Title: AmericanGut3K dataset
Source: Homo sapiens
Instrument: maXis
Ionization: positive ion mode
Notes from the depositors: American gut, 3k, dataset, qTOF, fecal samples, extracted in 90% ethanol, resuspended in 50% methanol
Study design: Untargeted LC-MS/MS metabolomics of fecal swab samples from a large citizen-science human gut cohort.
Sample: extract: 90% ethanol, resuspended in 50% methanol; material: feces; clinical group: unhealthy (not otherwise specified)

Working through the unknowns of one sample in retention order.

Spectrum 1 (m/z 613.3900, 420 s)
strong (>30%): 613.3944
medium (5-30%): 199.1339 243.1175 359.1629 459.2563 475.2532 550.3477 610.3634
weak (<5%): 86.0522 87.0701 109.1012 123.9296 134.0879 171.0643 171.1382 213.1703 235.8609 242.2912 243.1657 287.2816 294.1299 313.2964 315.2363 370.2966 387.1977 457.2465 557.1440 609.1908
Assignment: Small ions: 171.1382 C10H19O2+, 109.1012 C8H13+. No formula scored well. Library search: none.

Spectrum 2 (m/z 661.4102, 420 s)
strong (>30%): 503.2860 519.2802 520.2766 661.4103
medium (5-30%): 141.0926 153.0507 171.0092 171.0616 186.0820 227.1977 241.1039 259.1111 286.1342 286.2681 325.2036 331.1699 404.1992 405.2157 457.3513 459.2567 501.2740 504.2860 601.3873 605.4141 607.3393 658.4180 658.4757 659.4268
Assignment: Ion formula probably C32H62NaO12+. This scan alone may not settle the call.

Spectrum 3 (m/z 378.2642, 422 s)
strong (>30%): 378.2643 [C22H36NO4+ (precursor)]
medium (5-30%): 136.0383 [C7H6NO2+] 360.2524 [C22H34NO3+ loss of H2O]
weak (<5%): 81.0693 [C6H9+] 83.0835 90.9775 92.0478 97.0612 108.0444 [C6H6NO+] 109.0980 121.1009 [C9H13+] 138.0514 155.0542 176.8298 177.1587 200.9793 206.1193 224.0923 [C11H14NO4+] 228.2082 248.1309 276.1669 278.2106 [C17H28NO2+] 304.1900 [C18H26NO3+ loss of C4H10O] 335.2734 338.3461 361.2362 [C22H33O4+ loss of NH3] 376.1242 376.2759
Assignment: C22H36NO4+; most likely C22H35NO4 as [M+H]+. No structure assigned. (p = 0.75)

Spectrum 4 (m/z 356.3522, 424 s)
strong (>30%): 338.3413 [C22H44NO+ loss of H2O]
medium (5-30%): 95.0126 97.0995 129.1183 149.1292 159.1047 268.2668 303.3052 [C22H39+ loss of 2 H2O + NH3] 331.3025 332.2989 339.3452
weak (<5%): 79.0529 99.0636 99.0811 [C6H11O+] 109.0984 111.1087 137.1284 139.1041 139.1444 156.1418 177.1629 [C13H21+] 178.1314 221.1326 231.1817 272.8726 296.3247 313.3025 333.3019
Assignment: C22H46NO2+; most likely C22H45NO2 as [M+H]+. No structure assigned. (p = 0.89)

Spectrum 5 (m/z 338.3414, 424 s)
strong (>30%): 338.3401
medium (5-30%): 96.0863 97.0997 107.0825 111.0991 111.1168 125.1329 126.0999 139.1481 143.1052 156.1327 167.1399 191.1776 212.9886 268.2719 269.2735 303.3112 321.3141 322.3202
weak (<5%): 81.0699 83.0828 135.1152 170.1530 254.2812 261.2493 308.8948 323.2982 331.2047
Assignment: Probably FA 22:1 amide, C22H43NO, as [M+H]+.

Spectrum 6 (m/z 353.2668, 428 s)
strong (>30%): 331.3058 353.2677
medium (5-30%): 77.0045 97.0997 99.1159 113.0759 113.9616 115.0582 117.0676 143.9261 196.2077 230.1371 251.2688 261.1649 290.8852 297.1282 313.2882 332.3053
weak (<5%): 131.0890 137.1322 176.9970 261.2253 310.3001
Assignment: The ion is C19H38NaO4+. Another ion of the same compound would help confirm this.

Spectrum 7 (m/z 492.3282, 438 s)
strong (>30%): 283.2631 [C18H35O2+]
medium (5-30%): 89.0593 123.1187 210.1165 255.2358 284.2655 285.2750
weak (<5%): 123.1519 124.1193 133.1008 135.1229 144.0660 151.1460 169.0929 177.1136 207.1266 238.0681 239.2307 240.2414 315.1757 329.7245 351.2398 358.2702 457.2737 471.2985 474.3514 480.8372 490.2356
Assignment: Ion formula probably C28H46NO6+. This scan alone may not settle the call. (p = 0.69)

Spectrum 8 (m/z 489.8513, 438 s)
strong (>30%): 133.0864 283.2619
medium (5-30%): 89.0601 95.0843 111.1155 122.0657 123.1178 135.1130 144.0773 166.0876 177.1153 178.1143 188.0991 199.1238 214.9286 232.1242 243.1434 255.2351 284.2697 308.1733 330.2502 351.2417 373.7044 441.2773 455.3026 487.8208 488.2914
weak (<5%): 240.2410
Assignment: Small ions: 133.0864 C6H13O3+, 89.0601 C4H9O2+. Possible markers: 133.0864 (polyethylene glycol unit). No formula scored well. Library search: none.

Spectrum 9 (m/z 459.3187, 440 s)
strong (>30%): 133.0851 283.2628 [C18H35O2+]
medium (5-30%): 87.0458 89.0585 90.0614 171.1358 177.1114 199.1678 [C12H23O2+] 284.2636 316.8170 351.0233 448.3154
weak (<5%): 88.0439 91.0750 [C4H11O2+] 155.1039 166.0997 195.1237 199.0002 200.0934 202.0224 232.1256 241.2491 313.1712 337.1751 397.2452 403.1802 403.3336 457.3398
Assignment: Ion formula probably C27H43N2O4+. This scan alone may not settle the call. (p = 0.56)

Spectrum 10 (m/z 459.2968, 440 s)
strong (>30%): 283.2637 [C18H35O2+] 459.2923 [C24H43O8+ (precursor)]
medium (5-30%): 89.0582 133.0859 [C6H13O3+] 177.1109 [C8H17O4+] 284.2677 457.3445
weak (<5%): 79.0192 102.0688 109.0974 137.0085 155.0974 156.0910 171.1346 173.0201 178.1159 221.1330 239.2349 [C16H31O+] 262.8314 285.2753 309.1863 310.3140 311.1469 335.1267 397.2422 399.1531 409.1048 456.3971
Assignment: Ion formula probably C24H43O8+. This scan alone may not settle the call. (p = 0.72)

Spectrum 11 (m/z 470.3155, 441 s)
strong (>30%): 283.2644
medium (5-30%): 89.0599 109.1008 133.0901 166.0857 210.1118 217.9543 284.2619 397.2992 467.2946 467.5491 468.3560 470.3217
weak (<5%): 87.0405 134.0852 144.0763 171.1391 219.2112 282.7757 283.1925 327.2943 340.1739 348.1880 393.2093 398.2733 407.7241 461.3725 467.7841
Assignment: Small ions: 109.1008 C8H13+, 89.0599 C4H9O2+. No formula scored well. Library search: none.

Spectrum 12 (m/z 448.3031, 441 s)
strong (>30%): 283.2638 [C18H35O2+]
medium (5-30%): 93.0699 [C7H9+] 125.1364 133.0853 136.0772 137.1394 144.0746 171.1304 195.0490 239.2458 249.2649 255.2316 [C16H31O2+] 284.2650 443.4951
weak (<5%): 123.1127 151.1492 175.1499 239.2065 281.1437 377.2082 446.2778 446.3087
Assignment: Ion formula probably C26H42NO5+. This scan alone may not settle the call. (p = 0.83)

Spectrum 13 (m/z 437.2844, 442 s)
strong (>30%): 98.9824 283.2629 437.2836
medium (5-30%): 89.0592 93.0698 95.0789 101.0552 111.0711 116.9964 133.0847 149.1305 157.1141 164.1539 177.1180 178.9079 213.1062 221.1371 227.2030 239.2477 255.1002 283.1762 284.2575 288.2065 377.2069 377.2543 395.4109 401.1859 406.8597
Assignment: Small ions: 93.0698 C7H9+, 89.0592 C4H9O2+. No formula scored well. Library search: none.

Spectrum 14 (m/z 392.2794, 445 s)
strong (>30%): 392.2796 [C23H38NO4+ (precursor)]
medium (5-30%): 136.0389 [C7H6NO2+] 374.2663 [C23H36NO3+ loss of H2O]
weak (<5%): 83.0846 [C6H11+] 85.0993 95.0869 97.1026 107.0885 108.0436 109.0986 110.0621 111.0793 123.1125 137.0424 138.0581 149.1304 154.0483 164.0368 234.1082 237.2247 239.2411 278.3304 348.2910 [C22H38NO2+ loss of CO2] 375.2639 390.2496 390.7487
Assignment: Ion formula probably C23H38NO4+. This scan alone may not settle the call. (p = 0.79).
Candidates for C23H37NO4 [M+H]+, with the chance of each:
5-(hexadecanoylamino)-2-hydroxybenzoic acid, CCCCCCCCCCCCCCCC(=O)Nc1ccc(O)c(C(=O)O)c1 0.11
4-(hexadecanoylamino)-2-hydroxybenzoic acid, CCCCCCCCCCCCCCCC(=O)Nc1ccc(C(=O)O)c(O)c1 0.04
not listed 0.85

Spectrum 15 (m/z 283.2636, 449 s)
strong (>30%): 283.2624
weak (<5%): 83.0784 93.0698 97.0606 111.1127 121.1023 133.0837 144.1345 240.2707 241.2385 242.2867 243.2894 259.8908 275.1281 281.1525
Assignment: Ion formula probably C18H35O2+. May be an in-source fragment.

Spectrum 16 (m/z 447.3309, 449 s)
strong (>30%): 283.2626 [C18H35O2+] 284.2673
medium (5-30%): 103.0271 115.0782 183.1717 209.0984 338.0746 445.2388
weak (<5%): 139.1130 151.0978 167.0386 285.2643 298.2585 384.2404 399.2206
Assignment: Ion formula probably C24H47O7+. This scan alone may not settle the call. (p = 0.80).
Candidates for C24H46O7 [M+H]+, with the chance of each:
2-[2-[2-(2-hexadecanoyloxyethoxy)ethoxy]ethoxy]acetic acid, CCCCCCCCCCCCCCCC(=O)OCCOCCOCCOCC(=O)O 0.15
CCCCCCC(O)CCCCCCCCCCC(=O)OC(CO)C1OCC(O)C1O 0.03
CCCCCCCCCCCCCCCC(=O)OCCOCC(O)C1OCC(O)C1O 0.03
not listed 0.79

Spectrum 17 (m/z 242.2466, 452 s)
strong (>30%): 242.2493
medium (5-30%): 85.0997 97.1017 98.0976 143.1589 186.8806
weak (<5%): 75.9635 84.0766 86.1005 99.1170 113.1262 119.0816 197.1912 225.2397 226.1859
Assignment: Ion formula probably C15H32NO+. This scan alone may not settle the call.

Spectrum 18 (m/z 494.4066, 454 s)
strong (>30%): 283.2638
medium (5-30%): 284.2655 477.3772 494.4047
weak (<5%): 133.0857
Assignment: The ion is C26H56NO7+. Some main peaks are unassigned, so the spectrum may be mixed.

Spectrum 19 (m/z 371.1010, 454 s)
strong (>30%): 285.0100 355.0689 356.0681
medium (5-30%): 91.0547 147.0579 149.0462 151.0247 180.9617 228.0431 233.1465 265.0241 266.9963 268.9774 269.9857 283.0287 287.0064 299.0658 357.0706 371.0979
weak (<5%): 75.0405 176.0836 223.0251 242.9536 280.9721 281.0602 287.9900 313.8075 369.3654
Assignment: Reads as siloxane background ion. (p = 0.95)
